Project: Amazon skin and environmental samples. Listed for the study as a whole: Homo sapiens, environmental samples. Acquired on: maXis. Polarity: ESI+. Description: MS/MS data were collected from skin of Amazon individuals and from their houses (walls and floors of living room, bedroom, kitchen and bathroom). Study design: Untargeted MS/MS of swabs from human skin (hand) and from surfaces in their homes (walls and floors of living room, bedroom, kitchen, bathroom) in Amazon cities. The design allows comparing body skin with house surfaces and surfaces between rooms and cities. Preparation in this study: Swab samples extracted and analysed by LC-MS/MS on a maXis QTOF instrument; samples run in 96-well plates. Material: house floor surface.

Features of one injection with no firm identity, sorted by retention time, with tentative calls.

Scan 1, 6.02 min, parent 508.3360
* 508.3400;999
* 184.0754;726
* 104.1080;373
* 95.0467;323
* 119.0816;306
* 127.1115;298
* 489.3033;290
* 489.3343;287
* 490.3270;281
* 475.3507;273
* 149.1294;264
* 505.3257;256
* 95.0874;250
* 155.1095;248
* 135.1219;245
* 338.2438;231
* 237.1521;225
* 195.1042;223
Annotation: Mass differences fit H2O to 490.3270. Fragments with one fitting formula: 104.1080 C5H14NO+.

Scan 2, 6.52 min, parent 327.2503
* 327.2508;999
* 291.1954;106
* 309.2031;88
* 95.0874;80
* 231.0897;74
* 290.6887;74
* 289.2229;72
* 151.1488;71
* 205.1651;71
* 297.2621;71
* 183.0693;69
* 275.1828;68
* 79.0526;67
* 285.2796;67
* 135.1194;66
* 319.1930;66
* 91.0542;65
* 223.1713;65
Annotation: Ion formula C17H36NaO4+; adduct and structure open. Another ion of the same compound would help confirm this.

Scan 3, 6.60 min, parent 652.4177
* 184.0736;999 [C5H15NO4P+]
* 652.4179;388 [C32H63NO10P+ (precursor)]
* 185.0755;43
* 186.0767;40
Annotation: Ion formula probably C32H63NO10P+. Class: Glycerophospholipids.

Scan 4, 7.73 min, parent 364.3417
* 347.3163;999 [C20H43O4+ (NH3 lost)]
* 151.0968;626 [C6H15O4+]
* 133.0868;308
* 348.3189;280
* 89.0583;226
* 197.2259;135 [C14H29+]
* 285.2841;125
* 107.0704;120 [C4H11O3+]
* 152.0977;108
* 205.2005;100
* 127.1480;92 [C9H19+]
* 115.9617;84
* 231.2137;84
* 253.1713;81
* 133.1051;80
* 145.1025;79
* 330.1395;79
* 287.2484;78
Annotation: Likely formula C20H42O4 ([M+NH4]+, ion C20H46NO4+).
Chance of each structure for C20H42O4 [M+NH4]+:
2-[2-(2-tetradecoxyethoxy)ethoxy]ethanol, CCCCCCCCCCCCCCOCCOCCOCCO: 38%
2-[2-(2-tetradecan-2-yloxyethoxy)ethoxy]ethanol, CCCCCCCCCCCCC(C)OCCOCCOCCO: 9%
none of these: 53%

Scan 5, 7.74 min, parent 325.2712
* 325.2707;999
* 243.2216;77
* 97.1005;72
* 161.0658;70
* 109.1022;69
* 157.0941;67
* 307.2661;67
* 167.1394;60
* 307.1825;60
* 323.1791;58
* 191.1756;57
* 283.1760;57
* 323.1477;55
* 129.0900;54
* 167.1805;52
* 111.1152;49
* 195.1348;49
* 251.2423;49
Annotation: Ion formula probably C18H38NaO3+. Another ion of the same compound would help confirm this.

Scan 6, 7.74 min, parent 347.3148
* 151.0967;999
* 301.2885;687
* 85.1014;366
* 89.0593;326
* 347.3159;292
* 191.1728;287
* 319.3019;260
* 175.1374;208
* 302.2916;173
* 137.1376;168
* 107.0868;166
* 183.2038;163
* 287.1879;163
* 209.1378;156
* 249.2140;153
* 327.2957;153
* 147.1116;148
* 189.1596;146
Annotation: Ion formula C20H43O4+; adduct and structure open. This scan alone may not settle the call. Much of the strong signal is not assigned to this ion.

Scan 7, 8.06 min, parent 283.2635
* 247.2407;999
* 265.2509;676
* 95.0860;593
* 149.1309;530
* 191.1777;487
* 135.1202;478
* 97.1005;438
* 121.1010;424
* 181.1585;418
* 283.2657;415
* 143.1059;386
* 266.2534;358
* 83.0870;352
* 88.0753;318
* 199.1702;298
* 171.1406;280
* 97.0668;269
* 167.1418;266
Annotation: Ion formula C18H35O2+; adduct and structure open.

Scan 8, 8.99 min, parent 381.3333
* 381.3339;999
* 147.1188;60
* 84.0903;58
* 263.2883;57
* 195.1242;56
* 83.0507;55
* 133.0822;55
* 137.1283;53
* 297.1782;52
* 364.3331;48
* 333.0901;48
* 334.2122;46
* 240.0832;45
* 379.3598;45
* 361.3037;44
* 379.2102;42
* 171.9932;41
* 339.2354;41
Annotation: Ion formula probably C22H46NaO3+. Another ion of the same compound would help confirm this.

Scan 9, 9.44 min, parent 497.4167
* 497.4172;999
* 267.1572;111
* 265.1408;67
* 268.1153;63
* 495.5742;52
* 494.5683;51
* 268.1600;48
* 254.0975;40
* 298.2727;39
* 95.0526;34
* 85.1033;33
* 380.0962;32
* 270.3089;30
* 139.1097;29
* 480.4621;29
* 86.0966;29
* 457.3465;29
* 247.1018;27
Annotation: Fragments with one fitting formula: 86.0966 C5H12N+.

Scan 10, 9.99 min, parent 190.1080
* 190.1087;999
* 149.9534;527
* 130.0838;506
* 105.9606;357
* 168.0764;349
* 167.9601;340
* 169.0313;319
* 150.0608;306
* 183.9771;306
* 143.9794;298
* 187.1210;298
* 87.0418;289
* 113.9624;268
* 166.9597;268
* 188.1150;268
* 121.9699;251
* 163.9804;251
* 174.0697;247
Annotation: Ion formula probably C8H16NO4+. Much of the strong signal is not assigned to this ion.
